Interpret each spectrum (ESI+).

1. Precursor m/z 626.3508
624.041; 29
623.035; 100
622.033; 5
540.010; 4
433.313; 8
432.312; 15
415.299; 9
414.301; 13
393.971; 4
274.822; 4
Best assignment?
Ion C32H52NO11+, likely [M+H]+ of C32H51NO11; structure open. Much of the strong signal is not assigned to this ion. Observed at 204 s.

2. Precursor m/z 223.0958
223.097; 22 C12H15O4+ precursor
205.166; 15
204.008; 8
182.086; 23
181.088; 100 C10H13O3+
154.064; 7
153.051; 8
139.038; 7 C7H7O3+
137.965; 9
99.085; 7
What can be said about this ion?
Ion C12H15O4+, likely [M+H]+ of C12H14O4; structure open. This scan alone may not settle the call. Confidence 0.91. Observed at 205 s.

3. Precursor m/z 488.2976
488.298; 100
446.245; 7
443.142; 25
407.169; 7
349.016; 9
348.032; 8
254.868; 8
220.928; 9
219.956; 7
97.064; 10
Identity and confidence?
Ion formula probably C26H43NNaO6+. This scan alone may not settle the call. Observed at 206 s.

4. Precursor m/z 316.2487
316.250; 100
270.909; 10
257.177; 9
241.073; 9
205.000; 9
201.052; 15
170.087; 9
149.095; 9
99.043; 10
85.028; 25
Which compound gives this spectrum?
Ion formula probably C17H34NO4+. Observed at 210 s.

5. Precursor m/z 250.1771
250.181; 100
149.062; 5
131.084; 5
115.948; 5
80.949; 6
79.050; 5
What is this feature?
Ion formula probably C15H24NO2+. This scan alone may not settle the call. Observed at 215 s.

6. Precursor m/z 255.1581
255.159; 44 C14H23O4+ precursor
196.139; 26
196.118; 14
195.138; 100 C12H19O2+
174.128; 9
153.088; 10
139.006; 10
137.093; 12
125.099; 11
109.098; 18
What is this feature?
Ion C14H23O4+, likely [M+H]+ of C14H22O4; structure open. This scan alone may not settle the call. Confidence 0.72. Observed at 219 s.

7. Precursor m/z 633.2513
633.255; 100 C33H37N4O9+ precursor
572.257; 5
555.220; 5 C31H31N4O6+
515.223; 11
327.135; 6
300.103; 5
299.139; 46 C17H19N2O3+
286.131; 15
255.107; 8
187.147; 6 C14H19+
Best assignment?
Ion formula probably C33H37N4O9+. This spectrum alone may not be enough to confirm it. Confidence 0.54. Observed at 221 s.

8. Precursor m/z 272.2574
272.257; 82 C16H34NO2+ precursor
255.252; 46
254.249; 100 C16H32NO+
254.041; 4
253.183; 5
235.172; 4
232.999; 9
220.878; 9
212.243; 7
127.109; 7
Which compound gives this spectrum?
Ion formula probably C16H34NO2+. Confidence 0.80. Observed at 225 s.
Candidates for C16H33NO2 [M+H]+, with the chance of each: 3-dehydrohexadecasphinganine, CCCCCCCCCCCCCC(=O)C(N)CO (0.17); not listed (0.83)

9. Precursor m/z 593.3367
583.267; 10
480.994; 8
468.245; 9 C26H34N3O5+
345.047; 8
324.768; 8
305.195; 15
304.170; 23 C21H22NO+
303.171; 100 C17H23N2O3+
182.927; 9
180.103; 42 C10H14NO2+
Identity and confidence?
Ion C33H45N4O6+, likely [M+H]+ of C33H44N4O6; structure open. Confidence 0.76. Observed at 227 s.
Candidates for C33H44N4O6 [M+H]+, with the chance of each: Urobilinogen, CCC1=C(C)C(Cc2[nH]c(Cc3[nH]c(CC4NC(=O)C(C)=C4CC)c(C)c3CCC(=O)O)c(CCC(=O)O)c2C)NC1=O (0.46); CCC1=C(C)C(Cc2[nH]c(Cc3[nH]c(CC4NC(=O)C(CC)=C4C)c(C)c3CCC(=O)O)c(CCC(=O)O)c2C)NC1=O (0.04); not listed (0.50)

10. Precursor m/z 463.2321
463.234; 83 C25H35O8+ precursor
427.205; 12
391.182; 13
367.142; 17 C18H23O8+
288.207; 13
287.200; 100 C19H27O2+
205.119; 22
191.107; 54 C12H15O2+
165.089; 15
141.019; 36 C6H5O4+
What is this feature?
Ion formula probably C25H35O8+. This scan alone may not settle the call. Confidence 0.77. Observed at 228 s.

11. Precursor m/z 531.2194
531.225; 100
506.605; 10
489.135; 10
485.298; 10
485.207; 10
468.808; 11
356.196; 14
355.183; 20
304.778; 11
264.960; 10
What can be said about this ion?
Ion formula probably C26H36NaO10+. This scan alone may not settle the call. Observed at 229 s.

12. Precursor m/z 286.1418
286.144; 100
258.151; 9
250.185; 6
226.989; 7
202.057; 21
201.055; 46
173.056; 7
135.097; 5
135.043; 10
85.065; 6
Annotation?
Tentatively Piperine, O=C(C=CC=Cc1ccc2c(c1)OCO2)N1CCCCC1 or a related isomer (C17H19NO3, [M+H]+). Observed at 234 s.

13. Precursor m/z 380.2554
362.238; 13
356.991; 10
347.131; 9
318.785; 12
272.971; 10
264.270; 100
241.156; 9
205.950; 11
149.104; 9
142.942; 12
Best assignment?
Ion formula C18H39NO5P+; adduct and structure open. Much of the strong signal is not assigned to this ion. Observed at 239 s.

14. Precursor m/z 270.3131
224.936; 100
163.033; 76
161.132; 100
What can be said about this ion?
Ion formula probably C18H40N+. This scan alone may not settle the call. Observed at 244 s.

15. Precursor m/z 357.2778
357.278; 100 C24H37O2+ precursor
243.208; 7
217.201; 5
215.174; 10
202.168; 5
189.165; 9 C14H21+
181.124; 6 C11H17O2+
161.134; 12 C12H17+
149.132; 15 C11H17+
135.118; 6 C10H15+
What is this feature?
Ion formula probably C24H37O2+. Confidence 0.84. Observed at 245 s.

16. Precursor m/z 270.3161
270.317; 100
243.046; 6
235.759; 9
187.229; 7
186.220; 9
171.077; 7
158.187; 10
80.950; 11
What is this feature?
Ion formula probably C18H40N+. Observed at 245 s.

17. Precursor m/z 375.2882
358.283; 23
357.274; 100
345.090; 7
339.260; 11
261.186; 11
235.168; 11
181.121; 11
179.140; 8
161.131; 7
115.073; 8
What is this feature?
Ion C24H39O3+, likely [M+H]+ of C24H38O3; structure open. Observed at 245 s.

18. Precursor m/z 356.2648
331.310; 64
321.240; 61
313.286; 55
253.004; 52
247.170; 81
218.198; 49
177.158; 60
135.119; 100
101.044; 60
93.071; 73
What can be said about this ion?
Small ions: 93.071 C7H9+. Observed at 248 s.

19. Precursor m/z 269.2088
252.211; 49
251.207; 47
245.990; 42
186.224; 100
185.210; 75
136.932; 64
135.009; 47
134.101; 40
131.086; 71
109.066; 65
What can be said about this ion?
Ion formula probably C16H29O3+. This scan alone may not settle the call. Much of the strong signal is not assigned to this ion. Observed at 255 s.

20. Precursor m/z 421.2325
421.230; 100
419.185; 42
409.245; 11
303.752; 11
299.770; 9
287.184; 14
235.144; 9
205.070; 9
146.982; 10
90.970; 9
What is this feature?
Ion formula C18H39NaO7P+; adduct and structure open. This scan alone may not settle the call. Observed at 275 s.

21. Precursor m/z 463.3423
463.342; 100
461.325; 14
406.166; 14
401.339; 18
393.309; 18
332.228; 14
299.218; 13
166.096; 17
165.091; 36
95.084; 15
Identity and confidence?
Ion formula C28H47O5+; adduct and structure open. This scan alone may not settle the call. Observed at 285 s.

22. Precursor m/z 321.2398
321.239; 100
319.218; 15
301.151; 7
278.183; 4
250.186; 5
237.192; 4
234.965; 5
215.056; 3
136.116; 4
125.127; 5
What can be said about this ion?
Ion formula probably C20H33O3+. This scan alone may not settle the call. Observed at 288 s.

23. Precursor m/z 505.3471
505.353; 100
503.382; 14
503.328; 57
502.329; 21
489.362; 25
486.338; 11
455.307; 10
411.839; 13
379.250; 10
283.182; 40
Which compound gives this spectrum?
Ion formula probably C28H50NaO6+. This scan alone may not settle the call. Much of the strong signal is not assigned to this ion. Observed at 292 s.

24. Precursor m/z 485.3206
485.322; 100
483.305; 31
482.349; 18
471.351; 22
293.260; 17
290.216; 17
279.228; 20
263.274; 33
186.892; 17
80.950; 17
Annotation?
Ion formula probably C28H46NaO5+. This ion alone may not settle the call. Much of the strong signal is not assigned to this ion. Observed at 295 s.

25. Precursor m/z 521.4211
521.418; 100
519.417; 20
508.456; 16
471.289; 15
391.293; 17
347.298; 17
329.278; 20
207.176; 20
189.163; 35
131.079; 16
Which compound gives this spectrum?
Ion formula probably C32H57O5+. This scan alone may not settle the call. Much of the strong signal is not assigned to this ion. Observed at 296 s.

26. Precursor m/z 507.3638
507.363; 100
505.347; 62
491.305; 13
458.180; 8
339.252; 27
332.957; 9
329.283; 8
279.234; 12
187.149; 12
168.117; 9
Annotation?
Ion formula probably C28H52NaO6+. This scan alone may not settle the call. Observed at 298 s.

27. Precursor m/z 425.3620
407.360; 27
403.204; 14
390.350; 46
389.339; 100 C26H45O2+
345.276; 14 C23H37O2+
295.178; 13
243.074; 12
183.135; 11
176.161; 11
133.100; 17 C10H13+
What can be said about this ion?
Ion formula probably C26H49O4+. Confidence 0.57. Observed at 302 s.

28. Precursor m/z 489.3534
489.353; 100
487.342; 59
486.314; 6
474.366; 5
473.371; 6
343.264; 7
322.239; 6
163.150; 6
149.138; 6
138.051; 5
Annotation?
Ion formula C30H49O5+; adduct and structure open. This scan alone may not settle the call. Observed at 303 s.

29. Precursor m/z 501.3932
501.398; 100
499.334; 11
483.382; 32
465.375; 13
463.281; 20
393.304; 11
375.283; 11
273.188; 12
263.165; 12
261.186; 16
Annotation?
Ion formula probably C32H53O4+. Observed at 304 s.

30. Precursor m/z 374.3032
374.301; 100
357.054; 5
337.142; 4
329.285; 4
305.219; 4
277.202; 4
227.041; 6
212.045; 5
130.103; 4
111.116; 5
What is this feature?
Ion formula probably C22H41NNaO2+. This ion alone may not settle the call. Observed at 305 s.

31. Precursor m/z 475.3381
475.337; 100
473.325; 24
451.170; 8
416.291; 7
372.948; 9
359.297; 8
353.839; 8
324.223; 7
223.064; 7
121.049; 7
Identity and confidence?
Ion formula probably C29H47O5+. This scan alone may not settle the call. Observed at 305 s.

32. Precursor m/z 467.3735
450.366; 17
449.370; 36
432.352; 44
431.351; 100 C28H47O3+
429.339; 14
413.341; 40 C28H45O2+
405.368; 16
403.363; 29
391.353; 20 C26H47O2+
389.339; 28 C26H45O2+
Which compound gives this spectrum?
Ion formula probably C28H51O5+. Confidence 0.56. Observed at 306 s.

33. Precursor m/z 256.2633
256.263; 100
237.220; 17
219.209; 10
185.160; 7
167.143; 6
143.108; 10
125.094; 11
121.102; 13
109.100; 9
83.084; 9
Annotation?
Ion formula probably C16H34NO+. Observed at 309 s.

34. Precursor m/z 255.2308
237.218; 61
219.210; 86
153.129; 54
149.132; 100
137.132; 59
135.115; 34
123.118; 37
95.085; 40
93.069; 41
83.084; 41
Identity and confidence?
Ion formula probably C16H31O2+. Observed at 310 s.

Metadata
Species: Homo sapiens
MS platform: maXis
Preparation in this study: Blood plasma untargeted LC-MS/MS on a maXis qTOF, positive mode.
Material: blood plasma
Method: LC-MS/MS positive mode maXis
Time: 005 min after dosing
Clinical group: after antibiotics
Treatment: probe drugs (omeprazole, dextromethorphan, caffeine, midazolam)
Dataset: INN - Drug Metabolism Blood
Tags: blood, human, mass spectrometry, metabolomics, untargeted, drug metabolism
